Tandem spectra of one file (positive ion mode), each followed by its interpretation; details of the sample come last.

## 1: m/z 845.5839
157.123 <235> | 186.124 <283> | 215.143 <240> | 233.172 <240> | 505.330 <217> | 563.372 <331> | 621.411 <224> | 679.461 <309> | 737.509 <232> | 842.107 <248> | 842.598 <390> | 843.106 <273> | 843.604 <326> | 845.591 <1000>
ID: Small ions: 157.123 C9H17O2+. It comes off at 10.3 min.

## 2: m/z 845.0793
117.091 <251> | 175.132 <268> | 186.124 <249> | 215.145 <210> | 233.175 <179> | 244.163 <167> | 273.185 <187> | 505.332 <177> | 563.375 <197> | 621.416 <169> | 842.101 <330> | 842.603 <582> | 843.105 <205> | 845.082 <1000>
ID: Small ions: 117.091 C6H13O2+. It comes off at 10.3 min.

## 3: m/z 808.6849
117.091 <59> C6H13O2+ | 133.083 <52> | 146.981 <61> | 175.130 <45> | 177.110 <31> | 184.071 <79> | 283.263 <1000> C18H35O2+ | 284.261 <173> | 413.376 <26> | 563.366 <28> | 623.501 <34> | 747.496 <55> | 806.572 <67> | 808.684 <151> C45H94NO10+ precursor
ID: [M+NH4]+ of C45H90O10; a weak lead is CCCCCCCCCCCCCCCC(=O)OCCOCCOCCOCCOCCOCCOCCOCCOCCCCCCCCCCCCC or something close to it. A better scan would help confirm this. Confidence 0.70. It comes off at 10.3 min.
Candidates for C45H90O10 [M+NH4]+, with the chance of each: CCCCCCCCCCCCCCCC(=O)OCCOCCOCCOCCOCCOCCOCCOCCOCCCCCCCCCCCCC: 70%; something else: 30%

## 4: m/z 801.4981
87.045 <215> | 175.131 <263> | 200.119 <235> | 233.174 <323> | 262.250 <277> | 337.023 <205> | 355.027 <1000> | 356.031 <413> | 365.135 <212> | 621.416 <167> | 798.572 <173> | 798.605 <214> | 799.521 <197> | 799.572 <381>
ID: Best ion formula, uncertain: C42H73O14+. A better scan would help confirm this. It comes off at 10.2 min.

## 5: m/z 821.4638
337.011 <43> | 355.029 <837> C14H11O11+ | 356.033 <94> | 357.031 <65> | 411.089 <153> | 412.098 <63> | 467.152 <53> | 541.222 <37> C24H38NaO12+ | 542.229 <52> | 767.416 <41> | 768.427 <47> | 817.567 <37> | 819.560 <48> | 821.464 <1000> C42H70NaO14+ precursor
ID: Best ion formula, uncertain: C42H70NaO14+. A better scan would help confirm this. Confidence 0.76. It comes off at 10.1 min.

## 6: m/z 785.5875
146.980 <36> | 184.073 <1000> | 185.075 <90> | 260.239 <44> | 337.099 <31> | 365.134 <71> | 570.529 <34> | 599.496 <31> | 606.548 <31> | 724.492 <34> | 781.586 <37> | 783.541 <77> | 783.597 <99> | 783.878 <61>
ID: Best ion formula, uncertain: C44H83NO8P+. What was isolated is the M+1 isotope of that ion. Confidence 0.65. It comes off at 10.2 min.

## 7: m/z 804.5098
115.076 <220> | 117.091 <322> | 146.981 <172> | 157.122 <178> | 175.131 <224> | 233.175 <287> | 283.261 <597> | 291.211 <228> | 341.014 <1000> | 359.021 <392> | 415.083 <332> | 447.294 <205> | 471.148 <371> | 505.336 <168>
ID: Small ions: 117.091 C6H13O2+, 115.076 C6H11O2+. It comes off at 10.1 min.

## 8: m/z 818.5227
337.019 <65> C14H9O10+ | 355.028 <1000> C14H11O11+ | 356.031 <181> | 411.092 <302> C18H19O11+ | 412.098 <60> | 429.099 <79> | 467.155 <57> | 485.163 <79> | 523.254 <56> | 541.224 <75> | 815.056 <85> | 815.558 <344> | 816.061 <515> | 816.561 <243>
ID: Best ion formula, uncertain: C42H76NO14+. This ion alone may not settle the call. Confidence 0.81. It comes off at 10.2 min.

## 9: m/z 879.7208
123.046 <68> | 184.072 <67> | 309.274 <668> C18H38NaO2+ | 310.282 <349> | 311.287 <95> | 451.355 <1000> | 452.355 <124> | 469.365 <360> | 470.362 <159> | 808.592 <65> | 876.702 <69> | 877.670 <152> | 877.725 <96> | 879.727 <190> C58H96NaO4+ precursor
ID: Best ion formula, uncertain: C58H96NaO4+. A better scan would help confirm this. Confidence 0.86. It comes off at 10.1 min.

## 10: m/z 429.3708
81.070 <234> C6H9+ | 95.085 <397> C7H11+ | 107.084 <144> C8H11+ | 109.102 <177> | 145.100 <180> C11H13+ | 147.115 <182> | 157.100 <191> C12H13+ | 159.115 <241> | 163.113 <156> | 173.132 <133> C13H17+ | 175.112 <487> C12H15O+ | 393.350 <268> C29H45+ (2 H2O lost) | 411.362 <260> C29H47O+ (H2O lost) | 429.371 <1000> C29H49O2+ precursor
ID: [M+H]+ of C29H48O2; a weak lead is CCC(CCC(C)C1CCC2C3C(=O)C=C4CC(O)CCC4(C)C3CCC12C)C(C)C or something close to it. Class: Steroids and steroid derivatives. Confidence 0.50. It comes off at 10.1 min.
Candidates for C29H48O2 [M+H]+, with the chance of each: CCC(CCC(C)C1CCC2C3C(=O)C=C4CC(O)CCC4(C)C3CCC12C)C(C)C: 24%; 6alpha-hydroxystigmast-4-en-3-one, CCC(CCC(C)C1CCC2C3CC(O)C4=CC(=O)CCC4(C)C3CCC12C)C(C)C: 10%; CCC(CCC(C)C1CCC2C3C(C=O)=C4CC(O)CCC4(C)C3CCC12C)C(C)C: 5%; something else: 61%

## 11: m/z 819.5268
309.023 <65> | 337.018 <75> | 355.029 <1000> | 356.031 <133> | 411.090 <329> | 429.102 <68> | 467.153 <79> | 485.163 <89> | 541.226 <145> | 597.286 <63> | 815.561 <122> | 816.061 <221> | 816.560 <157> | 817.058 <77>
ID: Best ion formula, uncertain: C42H76NO14+. What was isolated is the M+1 isotope of that ion. Confidence 0.62. It comes off at 10.2 min.

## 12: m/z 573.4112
105.072 <26> | 159.115 <31> | 179.101 <29> | 188.040 <32> | 245.147 <25> | 291.186 <37> | 313.235 <34> | 317.172 <1000> C17H26NaO4+ | 318.171 <154> | 319.187 <130> C17H28NaO4+ | 422.352 <25> | 571.397 <25> | 571.452 <92> | 573.413 <197> C33H58NaO6+ precursor
ID: Likely formula C33H58O6 ([M+Na]+, ion C33H58NaO6+). Confidence 0.85. It comes off at 10.2 min.

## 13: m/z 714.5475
79.057 <97> | 227.121 <108> | 250.250 <124> | 262.251 <1000> C18H32N+ | 263.260 <152> | 280.264 <144> C18H34NO+ | 413.285 <143> | 516.469 <100> C38H60+• | 575.499 <102> C37H67O4+ (C3H9NO5 lost) | 711.469 <132> | 711.504 <189> | 711.539 <182> | 712.480 <121> | 712.535 <126>
ID: Probably HexCer 34:2;O3, C40H75NO9, as [M+H]+. Confidence 0.74. It comes off at 10.2 min.

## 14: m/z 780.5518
146.981 <784> | 184.072 <1000> C9H12O4+• | 337.098 <234> C20H18O3P+ | 466.379 <148> | 575.501 <280> C37H67O4+ | 576.499 <119> C36H66NO4+ | 597.483 <761> C32H70O7P+ (C12H9NO lost) | 598.492 <322> C35H69NO4P+ (C9H10O4 lost) | 599.497 <143> | 721.478 <620> C41H70O8P+ (C3H9N lost) | 722.488 <249> C41H71O8P+• | 777.542 <127> | 778.536 <125> | 780.551 <859> C44H79NO8P+ precursor
ID: A weak lead: PC 36:5, C44H78NO8P, [M+H]+. Confidence 0.54. It comes off at 10.1 min.

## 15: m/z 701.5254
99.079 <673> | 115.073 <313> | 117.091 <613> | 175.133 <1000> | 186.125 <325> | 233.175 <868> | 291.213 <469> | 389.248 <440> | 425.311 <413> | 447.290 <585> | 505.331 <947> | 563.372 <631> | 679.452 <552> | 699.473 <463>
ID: Small ions: 117.091 C6H13O2+. It comes off at 10.2 min.

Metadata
Species: Homo sapiens
Acquired on: maXis
Study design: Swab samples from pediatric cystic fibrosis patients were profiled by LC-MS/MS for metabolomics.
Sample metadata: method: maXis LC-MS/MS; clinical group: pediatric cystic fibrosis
Project: Pediatric CF samples
MassIVE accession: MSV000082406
